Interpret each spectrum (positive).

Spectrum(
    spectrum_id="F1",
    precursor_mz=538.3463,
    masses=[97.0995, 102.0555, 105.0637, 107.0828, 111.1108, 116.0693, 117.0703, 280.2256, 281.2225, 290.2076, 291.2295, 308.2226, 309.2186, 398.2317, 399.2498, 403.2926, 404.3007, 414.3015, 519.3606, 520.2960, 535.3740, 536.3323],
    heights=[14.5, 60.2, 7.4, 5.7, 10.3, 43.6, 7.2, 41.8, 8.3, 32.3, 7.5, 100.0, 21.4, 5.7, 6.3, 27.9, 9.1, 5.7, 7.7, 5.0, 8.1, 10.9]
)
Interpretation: By mass alone: 116.0693 C5H10NO2+, 105.0637 C3H9N2O2+, 102.0555 C4H8NO2+, 97.0995 C7H13+. It comes off at 1433 s.

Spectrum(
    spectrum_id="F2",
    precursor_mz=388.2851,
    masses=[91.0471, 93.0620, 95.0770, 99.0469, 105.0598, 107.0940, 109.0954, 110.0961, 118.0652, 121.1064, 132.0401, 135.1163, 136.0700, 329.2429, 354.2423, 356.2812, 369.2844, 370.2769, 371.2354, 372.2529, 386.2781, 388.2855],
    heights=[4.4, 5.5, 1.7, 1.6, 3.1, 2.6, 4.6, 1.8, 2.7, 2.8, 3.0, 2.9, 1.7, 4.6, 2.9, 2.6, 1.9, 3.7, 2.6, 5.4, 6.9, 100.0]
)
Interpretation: No annotation. It comes off at 1444 s.

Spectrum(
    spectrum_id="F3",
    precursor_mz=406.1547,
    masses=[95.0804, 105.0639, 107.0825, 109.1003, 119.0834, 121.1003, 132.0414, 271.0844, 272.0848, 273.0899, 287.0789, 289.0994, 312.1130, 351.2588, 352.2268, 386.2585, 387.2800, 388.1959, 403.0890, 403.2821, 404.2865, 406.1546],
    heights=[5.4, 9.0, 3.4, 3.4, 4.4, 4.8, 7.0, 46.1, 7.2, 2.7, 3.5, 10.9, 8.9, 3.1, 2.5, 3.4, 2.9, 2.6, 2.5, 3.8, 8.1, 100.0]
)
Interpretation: Formula candidates: C26H20N3O2+, score 0.10. By mass alone: 105.0639 C3H9N2O2+. It comes off at 1449 s.

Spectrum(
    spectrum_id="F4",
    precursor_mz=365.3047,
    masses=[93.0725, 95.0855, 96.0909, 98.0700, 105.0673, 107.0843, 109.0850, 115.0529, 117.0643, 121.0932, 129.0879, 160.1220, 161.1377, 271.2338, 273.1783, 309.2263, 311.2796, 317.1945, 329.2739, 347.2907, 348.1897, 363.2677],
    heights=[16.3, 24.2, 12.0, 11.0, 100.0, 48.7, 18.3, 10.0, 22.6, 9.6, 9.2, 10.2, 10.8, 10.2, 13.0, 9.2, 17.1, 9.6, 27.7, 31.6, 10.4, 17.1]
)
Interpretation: Mass differences fit H2O to 347.2907. It comes off at 1450 s.

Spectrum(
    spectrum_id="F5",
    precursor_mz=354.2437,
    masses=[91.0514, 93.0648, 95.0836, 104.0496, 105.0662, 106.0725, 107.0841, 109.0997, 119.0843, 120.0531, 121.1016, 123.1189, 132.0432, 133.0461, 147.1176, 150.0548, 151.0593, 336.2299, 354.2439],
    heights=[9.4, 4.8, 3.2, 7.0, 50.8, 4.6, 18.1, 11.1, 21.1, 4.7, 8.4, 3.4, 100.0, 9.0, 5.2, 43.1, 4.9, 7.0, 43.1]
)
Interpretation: Tentative composition C23H32NO2+. It comes off at 1462 s.
Peak assignments: 104.0496 C7H6N+ | 107.0841 C8H11+ | 109.0997 C8H13+ | 119.0843 C9H11+ | 121.1016 C9H13+ | 132.0432 C8H6NO+ | 147.1176 C11H15+ | 150.0548 C8H8NO2+ | 336.2299 C23H30NO+ loss of H2O | 354.2439 precursor

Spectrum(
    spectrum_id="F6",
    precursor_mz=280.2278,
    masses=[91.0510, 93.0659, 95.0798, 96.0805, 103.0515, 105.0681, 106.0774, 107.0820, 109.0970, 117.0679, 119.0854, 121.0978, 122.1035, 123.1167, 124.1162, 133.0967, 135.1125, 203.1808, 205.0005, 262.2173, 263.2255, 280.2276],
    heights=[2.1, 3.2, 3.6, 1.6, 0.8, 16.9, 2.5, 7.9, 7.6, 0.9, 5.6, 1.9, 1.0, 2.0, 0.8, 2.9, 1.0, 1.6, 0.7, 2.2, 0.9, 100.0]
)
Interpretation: Ion formula C17H30NO2+; adduct and structure open. It comes off at 1472 s.

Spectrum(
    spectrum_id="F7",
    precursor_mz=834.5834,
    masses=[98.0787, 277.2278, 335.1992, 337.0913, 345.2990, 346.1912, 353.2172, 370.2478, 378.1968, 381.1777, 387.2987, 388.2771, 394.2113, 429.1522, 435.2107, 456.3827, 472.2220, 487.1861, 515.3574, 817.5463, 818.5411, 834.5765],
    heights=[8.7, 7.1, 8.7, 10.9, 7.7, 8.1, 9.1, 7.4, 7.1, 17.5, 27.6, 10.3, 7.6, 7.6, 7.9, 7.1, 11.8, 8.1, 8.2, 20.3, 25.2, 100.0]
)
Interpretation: Mass differences fit NH3 to 817.5463. It comes off at 1474 s.

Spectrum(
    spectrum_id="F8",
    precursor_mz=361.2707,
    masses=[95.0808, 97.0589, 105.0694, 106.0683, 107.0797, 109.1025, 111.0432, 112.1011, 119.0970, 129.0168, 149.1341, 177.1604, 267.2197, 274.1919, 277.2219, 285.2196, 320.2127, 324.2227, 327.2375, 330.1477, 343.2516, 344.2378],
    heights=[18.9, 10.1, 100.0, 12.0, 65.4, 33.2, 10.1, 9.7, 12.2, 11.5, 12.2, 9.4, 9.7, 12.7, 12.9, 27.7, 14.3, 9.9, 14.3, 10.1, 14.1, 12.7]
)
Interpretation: Formula candidates: C18H37N2O5+, score 0.11. By mass alone: 109.1025 C8H13+. It comes off at 1502 s.

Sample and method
Source: Streptomyces
Acquired on: micrOTOF-Q II
Insecticidal activity class: C
Extract: ethyl acetate
Material: bacterial culture extract
Medium: A1 liquid medium
Method: C18 reverse phase, ESI positive, micrOTOF-Q II
Setting: deep sea
Data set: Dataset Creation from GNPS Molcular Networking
Keywords: Marine, Bacteria
